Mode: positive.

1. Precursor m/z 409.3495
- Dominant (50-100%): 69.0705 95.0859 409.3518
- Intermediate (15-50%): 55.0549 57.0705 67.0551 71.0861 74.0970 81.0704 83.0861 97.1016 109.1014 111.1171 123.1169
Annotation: Fragments with one fitting formula: 123.1169 C9H15+, 111.1171 C8H15+, 109.1014 C8H13+, 97.1016 C7H13+, 95.0859 C7H11+, 83.0861 C6H11+, 81.0704 C6H9+, 74.0970 C4H12N+, 71.0861 C5H11+, 69.0705 C5H9+. No confident formula. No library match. Observed at 686 s.

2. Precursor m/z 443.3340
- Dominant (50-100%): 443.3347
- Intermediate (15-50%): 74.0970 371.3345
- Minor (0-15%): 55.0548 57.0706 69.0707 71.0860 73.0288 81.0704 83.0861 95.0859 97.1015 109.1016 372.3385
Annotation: The ion is C23H48NaO6+. Another ion of the same compound would help confirm this. Observed at 683 s.

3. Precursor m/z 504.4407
- Dominant (50-100%): 74.0970 [C4H12N+] 167.0702 [C9H11O3+]
- Intermediate (15-50%): 57.0706 [C4H9+] 71.0861 [C5H11+] 151.0757 [C9H11O2+] 431.3483 433.3495
- Minor (0-15%): 81.0703 [C6H9+] 85.1013 [C6H13+] 97.1012 [C7H13+] 193.0851 207.1004 432.3433 434.3495
Annotation: Tentative composition C32H58NO3+. Observed at 692 s.

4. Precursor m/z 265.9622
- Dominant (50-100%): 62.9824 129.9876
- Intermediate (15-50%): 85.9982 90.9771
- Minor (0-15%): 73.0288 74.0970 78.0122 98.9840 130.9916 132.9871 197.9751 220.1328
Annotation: Reads as inorganic or metal-containing ion. Observed at 677 s.

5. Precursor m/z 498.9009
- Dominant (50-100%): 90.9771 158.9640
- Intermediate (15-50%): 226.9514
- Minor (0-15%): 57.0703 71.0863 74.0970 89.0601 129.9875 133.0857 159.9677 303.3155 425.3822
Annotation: Likely salt cluster ion: C7H3O10F6Na6+. Observed at 694 s.

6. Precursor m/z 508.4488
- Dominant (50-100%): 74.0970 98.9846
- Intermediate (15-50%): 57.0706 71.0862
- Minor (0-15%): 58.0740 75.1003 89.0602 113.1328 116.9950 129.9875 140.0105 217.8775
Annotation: Tentative formulas, best first: C28H63NO4P+ 0.75. Assuming C28H63NO4P+: fragments: 98.9846 H4O4P+, 74.0970 C4H12N+, 71.0862 C5H11+, 57.0706 C4H9+. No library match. Observed at 674 s.

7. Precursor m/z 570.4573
- Dominant (50-100%): 89.0602 [C4H9O2+]
- Intermediate (15-50%): 74.0971 133.0861 [C6H13O3+] 375.2917
- Minor (0-15%): 57.0706 [C4H9+] 71.0862 [C5H11+] 87.0444 [C4H7O2+] 90.0636 177.1122 [C8H17O4+] 290.1892 304.2054 318.2216 346.2525 376.2955
Annotation: Tentative composition C29H64NO9+. Likely class: Organooxygen compounds. Observed at 672 s.
Structure candidates for C29H60O9 [M+NH4]+, most likely first: CCCCCCCCCCCCCOCCOCCOCCOCCOCCOCCOCCOCCO: 0.19; none of these: 0.81

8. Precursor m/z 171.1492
- Dominant (50-100%): 72.0450 [C3H6NO+ (C6H13N lost)] 89.0714 [C3H9N2O+ (C6H10 lost)] 132.0810 171.1491 [C9H19N2O+ (precursor)]
- Intermediate (15-50%): 83.0858 [C6H11+ (C3H8N2O lost)] 118.0652 159.1043
- Minor (0-15%): 57.0705 [C4H9+] 62.9822 73.0289 102.0914 [C5H12NO+ (C4H7N lost)] 144.0812 145.0885 158.0961
Annotation: Likely formula C9H18N2O ([M+H]+, ion C9H19N2O+). Observed at 689 s.
Structure candidates for C9H18N2O [M+H]+, most likely first: 3-Cyclohexyl-1,1-dimethylurea, CN(C)C(=O)NC1CCCCC1: 0.16; none of these: 0.84

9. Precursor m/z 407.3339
- Dominant (50-100%): 95.0859 [C7H11+] 407.3338 [C26H47OS+ (precursor)]
- Intermediate (15-50%): 57.0706 [C4H9+] 69.0706 [C5H9+] 71.0861 [C5H11+] 74.0971 81.0705 [C6H9+] 83.0861 [C6H11+] 89.0602 97.1016 [C7H13+] 107.0858 [C8H11+] 109.1015 [C8H13+] 121.1017 [C9H13+] 123.1169 [C9H15+]
Annotation: Likely formula C26H46OS ([M+H]+, ion C26H47OS+). Observed at 679 s.

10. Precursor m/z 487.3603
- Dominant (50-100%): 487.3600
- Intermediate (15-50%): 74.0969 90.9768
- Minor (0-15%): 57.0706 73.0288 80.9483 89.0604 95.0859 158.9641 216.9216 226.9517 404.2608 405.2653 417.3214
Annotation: Fragments with one fitting formula: 95.0859 C7H11+, 89.0604 C4H9O2+, 74.0969 C4H12N+, 73.0288 C3H5O2+. Often a marker: 89.0604 (polyethylene glycol unit); isomers are possible. No confident formula. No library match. Observed at 686 s.

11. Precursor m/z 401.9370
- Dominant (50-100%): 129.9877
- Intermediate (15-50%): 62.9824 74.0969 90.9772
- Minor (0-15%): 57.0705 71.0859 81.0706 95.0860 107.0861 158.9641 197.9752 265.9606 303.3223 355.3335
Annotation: Reads as inorganic or metal-containing ion. Observed at 679 s.

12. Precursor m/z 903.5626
- Dominant (50-100%): 74.0970 [C4H12N+]
- Intermediate (15-50%): 90.9771 158.9642 226.9512 503.2441 537.2502 [C32H33N4O4+] 538.2559 [C29H36N3O7+] 625.2635
- Minor (0-15%): 75.1003 362.9260 521.2561 539.2618 565.2442 566.2469
Annotation: Likely formula C55H74N4O7 ([M+H]+, ion C55H75N4O7+). Likely class: Tetrapyrroles and derivatives. This scan alone may not settle the call. Observed at 695 s.

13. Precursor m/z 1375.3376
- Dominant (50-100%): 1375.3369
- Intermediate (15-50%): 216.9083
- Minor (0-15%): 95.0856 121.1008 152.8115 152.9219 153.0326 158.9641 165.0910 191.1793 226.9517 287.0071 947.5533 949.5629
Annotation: Fragments with one fitting formula: 95.0856 C7H11+. No confident formula. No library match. Observed at 691 s.

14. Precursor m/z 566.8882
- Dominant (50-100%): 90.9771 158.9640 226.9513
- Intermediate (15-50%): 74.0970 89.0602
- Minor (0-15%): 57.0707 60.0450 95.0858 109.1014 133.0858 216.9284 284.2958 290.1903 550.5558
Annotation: Reads as inorganic or metal-containing ion. Observed at 681 s.

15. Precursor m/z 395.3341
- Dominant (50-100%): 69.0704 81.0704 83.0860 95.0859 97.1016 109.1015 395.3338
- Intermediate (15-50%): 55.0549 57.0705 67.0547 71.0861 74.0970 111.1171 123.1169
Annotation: Fragments with one fitting formula: 123.1169 C9H15+, 111.1171 C8H15+, 109.1015 C8H13+, 97.1016 C7H13+, 95.0859 C7H11+, 83.0860 C6H11+, 81.0704 C6H9+, 74.0970 C4H12N+, 71.0861 C5H11+, 69.0704 C5H9+, 67.0547 C5H7+. No confident formula. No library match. Observed at 685 s.

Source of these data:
Source given for the study: environmental samples
Instrument: Q Exactive HF
Preparation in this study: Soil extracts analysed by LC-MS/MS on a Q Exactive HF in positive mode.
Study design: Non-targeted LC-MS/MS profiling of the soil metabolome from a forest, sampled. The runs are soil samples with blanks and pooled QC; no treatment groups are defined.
Run details: method: positive mode LC-MS/MS, Q Exactive HF; setting: forest; material: forest soil
Project: Tuebingen Forest Soil Meta-Metabolome
MassIVE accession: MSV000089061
